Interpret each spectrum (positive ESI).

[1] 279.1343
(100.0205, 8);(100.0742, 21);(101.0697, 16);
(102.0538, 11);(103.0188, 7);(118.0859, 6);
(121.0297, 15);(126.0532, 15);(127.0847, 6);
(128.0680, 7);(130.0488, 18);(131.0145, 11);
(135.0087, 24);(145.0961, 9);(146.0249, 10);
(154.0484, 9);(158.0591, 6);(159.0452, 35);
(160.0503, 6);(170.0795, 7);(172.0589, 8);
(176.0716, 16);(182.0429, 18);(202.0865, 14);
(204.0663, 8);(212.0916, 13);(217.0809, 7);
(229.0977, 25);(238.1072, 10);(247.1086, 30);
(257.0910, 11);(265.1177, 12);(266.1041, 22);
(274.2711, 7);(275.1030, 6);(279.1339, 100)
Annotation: Neutral losses: CH4O to 247.1086. Low-mass fragments fit 145.0961 C6H13N2O2+, 130.0488 C5H8NO3+, 118.0859 C5H12NO2+, 102.0538 C4H8NO2+, 101.0697 C4H9N2O+. Eluted at 13.4 min. Energy setting: 20.

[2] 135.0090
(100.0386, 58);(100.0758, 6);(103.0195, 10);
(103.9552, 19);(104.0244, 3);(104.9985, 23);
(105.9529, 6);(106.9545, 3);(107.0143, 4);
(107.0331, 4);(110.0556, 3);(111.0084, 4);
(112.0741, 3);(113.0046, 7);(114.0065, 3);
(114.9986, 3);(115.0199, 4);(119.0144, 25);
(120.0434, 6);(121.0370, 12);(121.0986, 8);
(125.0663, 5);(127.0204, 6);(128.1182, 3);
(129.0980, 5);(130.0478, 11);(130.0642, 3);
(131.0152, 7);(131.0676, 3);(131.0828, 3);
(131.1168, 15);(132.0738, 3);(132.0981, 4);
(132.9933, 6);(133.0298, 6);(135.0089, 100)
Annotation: Neutral losses: CH2O to 104.9985. Low-mass fragments fit 100.0386 C4H6NO2+. Eluted at 13.5 min. Energy setting: 8.

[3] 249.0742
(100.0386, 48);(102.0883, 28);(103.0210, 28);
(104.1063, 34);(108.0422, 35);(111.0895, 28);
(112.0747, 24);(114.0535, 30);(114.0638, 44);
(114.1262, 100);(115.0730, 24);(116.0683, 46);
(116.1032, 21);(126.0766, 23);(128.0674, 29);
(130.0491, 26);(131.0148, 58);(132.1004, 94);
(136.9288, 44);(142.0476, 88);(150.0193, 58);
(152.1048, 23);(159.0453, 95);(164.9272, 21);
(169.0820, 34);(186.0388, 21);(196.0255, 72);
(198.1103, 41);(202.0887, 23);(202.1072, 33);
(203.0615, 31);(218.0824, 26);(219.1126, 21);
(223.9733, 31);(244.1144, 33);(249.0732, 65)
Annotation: Low-mass fragments fit 130.0491 C5H8NO3+, 114.0535 C5H8NO2+, 104.1063 C5H14NO+, 100.0386 C4H6NO2+. Possible markers: 104.1063 (choline). Eluted at 13.5 min. Energy setting: 17.

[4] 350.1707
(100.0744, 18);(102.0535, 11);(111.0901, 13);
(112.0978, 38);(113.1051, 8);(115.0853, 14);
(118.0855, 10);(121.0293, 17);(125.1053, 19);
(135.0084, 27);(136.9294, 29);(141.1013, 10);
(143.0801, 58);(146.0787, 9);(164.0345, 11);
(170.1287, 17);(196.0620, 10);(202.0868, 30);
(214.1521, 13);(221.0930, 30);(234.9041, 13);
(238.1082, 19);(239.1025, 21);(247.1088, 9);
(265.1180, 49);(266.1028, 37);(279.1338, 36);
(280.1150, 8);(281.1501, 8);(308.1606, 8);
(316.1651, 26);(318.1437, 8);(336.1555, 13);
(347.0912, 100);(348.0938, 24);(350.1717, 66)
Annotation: Low-mass fragments fit 143.0801 C6H11N2O2+, 141.1013 C7H13N2O+, 118.0855 C5H12NO2+, 115.0853 C5H11N2O+, 111.0901 C6H11N2+, 102.0535 C4H8NO2+. Eluted at 13.5 min. Energy setting: 26.

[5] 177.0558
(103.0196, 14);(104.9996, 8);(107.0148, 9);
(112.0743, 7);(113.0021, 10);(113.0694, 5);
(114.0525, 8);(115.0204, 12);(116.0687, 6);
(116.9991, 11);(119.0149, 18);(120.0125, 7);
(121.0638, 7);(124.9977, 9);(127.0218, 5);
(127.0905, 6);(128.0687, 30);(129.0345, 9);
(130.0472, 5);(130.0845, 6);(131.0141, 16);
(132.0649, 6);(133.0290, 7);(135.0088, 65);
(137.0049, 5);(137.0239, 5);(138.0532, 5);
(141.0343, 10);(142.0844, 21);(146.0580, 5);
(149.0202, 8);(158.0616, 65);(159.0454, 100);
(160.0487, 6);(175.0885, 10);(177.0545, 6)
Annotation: Probably not a sample metabolite as such: iron adduct ion, FeC6H17O2+. A better scan would help confirm this. Estimated probability 0.83. Eluted at 13.5 min. Energy setting: 11.7.

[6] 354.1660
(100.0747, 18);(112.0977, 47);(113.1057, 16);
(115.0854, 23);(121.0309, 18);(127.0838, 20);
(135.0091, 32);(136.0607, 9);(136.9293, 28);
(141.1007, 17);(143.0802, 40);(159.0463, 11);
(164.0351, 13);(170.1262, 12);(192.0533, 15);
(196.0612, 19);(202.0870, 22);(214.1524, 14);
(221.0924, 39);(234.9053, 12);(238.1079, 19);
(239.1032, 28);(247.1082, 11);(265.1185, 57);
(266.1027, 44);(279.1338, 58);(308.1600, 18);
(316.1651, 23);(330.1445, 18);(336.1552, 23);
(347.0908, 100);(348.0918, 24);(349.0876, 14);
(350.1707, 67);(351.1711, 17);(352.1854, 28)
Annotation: Neutral losses: H2O to 336.1552, CH2O2 to 308.1600, C2H5NO2 to 279.1338. Low-mass fragments fit 143.0802 C6H11N2O2+, 115.0854 C5H11N2O+, 113.1057 C6H13N2+. Eluted at 13.5 min. Energy setting: 26.

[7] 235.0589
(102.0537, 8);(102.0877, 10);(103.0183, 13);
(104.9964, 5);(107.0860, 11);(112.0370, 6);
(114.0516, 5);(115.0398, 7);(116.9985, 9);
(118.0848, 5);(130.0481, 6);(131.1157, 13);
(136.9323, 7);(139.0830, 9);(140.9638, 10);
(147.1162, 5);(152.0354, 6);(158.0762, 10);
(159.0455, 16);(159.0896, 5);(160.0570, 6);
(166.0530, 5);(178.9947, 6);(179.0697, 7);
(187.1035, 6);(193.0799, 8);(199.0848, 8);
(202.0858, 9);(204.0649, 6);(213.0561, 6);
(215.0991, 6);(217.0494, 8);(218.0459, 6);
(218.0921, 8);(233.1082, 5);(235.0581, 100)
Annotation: Neutral losses: H2O to 217.0494, C5H8O4 to 103.0183. Low-mass fragments fit 130.0481 C5H8NO3+, 118.0848 C5H12NO2+, 102.0537 C4H8NO2+. Eluted at 13.5 min. Energy setting: 16.

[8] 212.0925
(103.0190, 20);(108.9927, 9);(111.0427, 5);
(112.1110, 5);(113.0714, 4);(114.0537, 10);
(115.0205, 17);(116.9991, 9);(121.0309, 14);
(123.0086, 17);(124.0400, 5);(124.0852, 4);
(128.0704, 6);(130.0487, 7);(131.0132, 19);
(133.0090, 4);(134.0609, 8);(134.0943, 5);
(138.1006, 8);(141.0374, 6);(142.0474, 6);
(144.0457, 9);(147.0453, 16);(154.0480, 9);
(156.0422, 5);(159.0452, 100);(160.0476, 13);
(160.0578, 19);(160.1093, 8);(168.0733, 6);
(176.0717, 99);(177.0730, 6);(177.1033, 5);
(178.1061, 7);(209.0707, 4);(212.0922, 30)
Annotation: Neutral losses: 2 H2O to 176.0717, C3H9NO2 to 121.0309. Low-mass fragments fit 138.1006 C7H12N3+, 130.0487 C5H8NO3+, 128.0704 C6H10NO2+. Ranked ion formulas (unconfirmed): C7H18NO4S+ 0.37. Eluted at 13.5 min. Energy setting: 14.5.

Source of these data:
Source: Homo sapiens
Instrument: Agilent 6550 QTOF
Method: HILIC positive mode
Material: follicular fluid
This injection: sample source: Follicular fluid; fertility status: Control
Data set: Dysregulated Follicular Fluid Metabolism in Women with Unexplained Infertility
